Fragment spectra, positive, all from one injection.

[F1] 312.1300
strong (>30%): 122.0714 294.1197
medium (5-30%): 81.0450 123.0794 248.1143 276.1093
Losses from the precursor: H2O to 294.1197. Tentative formulas, best first: C12H18N5O5+ 0.80. The first would be C12H17N5O5 as [M+H]+. If C12H18N5O5+: assigned ions: 294.1197 C12H16N5O4+, 276.1093 C12H14N5O3+, 248.1143 C11H14N5O2+, 122.0714 C6H8N3+, 81.0450 C4H5N2+. It comes off at 55 s.

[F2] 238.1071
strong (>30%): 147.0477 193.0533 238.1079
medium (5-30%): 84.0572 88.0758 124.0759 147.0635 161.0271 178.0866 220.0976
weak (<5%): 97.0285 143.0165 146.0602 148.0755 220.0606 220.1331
Tentative composition C12H16NO4+. A better scan would help confirm this. It comes off at 61 s.

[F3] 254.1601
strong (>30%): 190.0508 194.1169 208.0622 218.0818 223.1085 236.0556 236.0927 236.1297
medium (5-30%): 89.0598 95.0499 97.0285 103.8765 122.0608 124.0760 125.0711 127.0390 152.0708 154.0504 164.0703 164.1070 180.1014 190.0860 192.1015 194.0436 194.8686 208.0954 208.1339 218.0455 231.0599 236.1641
Tentative composition C10H24NO6+. This spectrum alone may not be enough to confirm it. It comes off at 55 s.

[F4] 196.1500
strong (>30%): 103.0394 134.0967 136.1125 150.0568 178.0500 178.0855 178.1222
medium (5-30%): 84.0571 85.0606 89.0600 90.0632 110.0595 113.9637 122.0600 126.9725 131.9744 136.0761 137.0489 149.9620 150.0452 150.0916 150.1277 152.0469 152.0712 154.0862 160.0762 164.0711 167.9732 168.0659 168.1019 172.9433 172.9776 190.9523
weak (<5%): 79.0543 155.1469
Not annotated. It comes off at 60 s.

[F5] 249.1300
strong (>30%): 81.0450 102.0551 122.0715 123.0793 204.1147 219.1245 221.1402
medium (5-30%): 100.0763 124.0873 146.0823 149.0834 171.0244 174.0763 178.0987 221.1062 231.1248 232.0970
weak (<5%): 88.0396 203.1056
Unknown. It comes off at 55 s.

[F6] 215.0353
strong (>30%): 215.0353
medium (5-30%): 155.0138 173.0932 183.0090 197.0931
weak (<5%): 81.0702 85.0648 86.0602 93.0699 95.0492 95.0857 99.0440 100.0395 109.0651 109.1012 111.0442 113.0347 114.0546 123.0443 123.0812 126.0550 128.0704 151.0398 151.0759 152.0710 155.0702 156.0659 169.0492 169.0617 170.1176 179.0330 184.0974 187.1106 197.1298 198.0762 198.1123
Likely formula C7H12O4S ([M+Na]+, ion C7H12NaO4S+). It comes off at 60 s.

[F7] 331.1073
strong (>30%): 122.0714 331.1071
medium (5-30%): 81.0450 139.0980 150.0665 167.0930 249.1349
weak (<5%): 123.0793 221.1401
Tentative composition C12H19N4O5S+. Confidence 0.69. It comes off at 54 s.
Candidates for C12H18N4O5S [M+H]+, with the chance of each: CC(=C(CCO)S(=O)(=O)O)N(C=O)Cc1cnc(C)nc1N: 0.13; other: 0.87
Fragment ions: 81.0450: C4H5N2+; 122.0714: C6H8N3+; 139.0980: C6H11N4+; 150.0665: C7H8N3O+; 167.0930: C7H11N4O+; 221.1401: C11H17N4O+; 249.1349: C12H17N4O2+ (loss of H2O3S); 331.1071: C12H19N4O5S+ (precursor)

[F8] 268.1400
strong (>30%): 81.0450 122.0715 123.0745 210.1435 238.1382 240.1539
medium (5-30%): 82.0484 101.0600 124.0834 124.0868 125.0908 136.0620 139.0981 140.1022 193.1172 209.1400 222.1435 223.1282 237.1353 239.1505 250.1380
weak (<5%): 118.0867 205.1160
Losses from the precursor: C5H7NO3 to 139.0981. Low-mass fragments fit 139.0981 C6H11N4+, 136.0620 C5H6N5+, 124.0868 C6H10N3+, 122.0715 C6H8N3+, 101.0600 C5H9O2+, 81.0450 C4H5N2+. It comes off at 54 s.

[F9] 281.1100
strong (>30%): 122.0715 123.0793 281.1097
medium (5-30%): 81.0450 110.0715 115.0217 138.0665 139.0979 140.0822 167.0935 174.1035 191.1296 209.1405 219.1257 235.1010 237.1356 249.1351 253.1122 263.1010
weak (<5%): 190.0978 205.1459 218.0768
Low-mass fragments fit 81.0450 C4H5N2+. It comes off at 56 s.

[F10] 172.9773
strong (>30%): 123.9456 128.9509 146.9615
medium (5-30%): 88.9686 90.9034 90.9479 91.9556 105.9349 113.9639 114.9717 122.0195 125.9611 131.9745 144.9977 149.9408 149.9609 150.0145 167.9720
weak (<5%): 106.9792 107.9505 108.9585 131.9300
Likely inorganic or metal-containing ion. Confidence 0.80. It comes off at 49 s.

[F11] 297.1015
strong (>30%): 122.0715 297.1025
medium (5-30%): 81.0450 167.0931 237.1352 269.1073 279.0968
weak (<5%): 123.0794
Tentative composition C12H17N4O3S+. A better scan would help confirm this. Confidence 0.74. It comes off at 62 s.
Fragment ions: 81.0450: C4H5N2+; 122.0715: C6H8N3+; 167.0931: C7H11N4O+; 237.1352: C11H17N4O2+ (loss of COS); 269.1073: C11H17N4O2S+ (loss of CO); 297.1025: C12H17N4O3S+ (precursor)

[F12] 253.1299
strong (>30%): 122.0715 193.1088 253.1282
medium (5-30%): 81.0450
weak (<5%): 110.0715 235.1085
Losses from the precursor: C2H4O2 to 193.1088. Tentative formulas, best first: C11H17N4O3+ 0.81. The first would be C11H16N4O3 as [M+H]+. If C11H17N4O3+: fragments: 193.1088 C9H13N4O+, 122.0715 C6H8N3+, 110.0715 C5H8N3+, 81.0450 C4H5N2+. It comes off at 61 s.

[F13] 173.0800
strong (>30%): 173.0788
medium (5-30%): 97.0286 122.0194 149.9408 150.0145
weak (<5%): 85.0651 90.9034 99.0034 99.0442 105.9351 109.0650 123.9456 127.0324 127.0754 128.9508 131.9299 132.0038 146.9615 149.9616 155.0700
Losses from the precursor: CH2O2 + H2O to 109.0650. Low-mass fragments fit 127.0754 C7H11O2+, 109.0650 C7H9O+, 97.0286 C5H5O2+. It comes off at 59 s.

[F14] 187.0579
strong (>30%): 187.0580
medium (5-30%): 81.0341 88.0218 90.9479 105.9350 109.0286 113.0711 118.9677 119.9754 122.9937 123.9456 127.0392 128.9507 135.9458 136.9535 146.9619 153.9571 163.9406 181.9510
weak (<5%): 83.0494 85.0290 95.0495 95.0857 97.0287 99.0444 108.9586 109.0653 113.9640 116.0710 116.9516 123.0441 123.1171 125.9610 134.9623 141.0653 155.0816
Likely formula C6H12O5 ([M+Na]+, ion C6H12NaO5+). It comes off at 51 s.

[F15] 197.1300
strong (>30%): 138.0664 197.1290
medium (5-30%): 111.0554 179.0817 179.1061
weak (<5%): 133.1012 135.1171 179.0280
Low-mass fragments fit 111.0554 C5H7N2O+. It comes off at 63 s.

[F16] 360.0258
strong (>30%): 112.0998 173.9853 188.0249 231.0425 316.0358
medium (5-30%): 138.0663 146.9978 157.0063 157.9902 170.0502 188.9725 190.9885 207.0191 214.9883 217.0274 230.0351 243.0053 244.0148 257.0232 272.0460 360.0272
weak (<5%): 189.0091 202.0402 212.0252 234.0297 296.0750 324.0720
Likely iron adduct ion: FeC11H16N2O8+. Confidence 0.77. It comes off at 53 s.

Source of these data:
Sample origin: Pseudo-nitzschia multiseries
Acquired on: Q-Exactive
Sample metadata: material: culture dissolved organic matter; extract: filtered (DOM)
Data set: Pseudonitzschia Metabolomes
MassIVE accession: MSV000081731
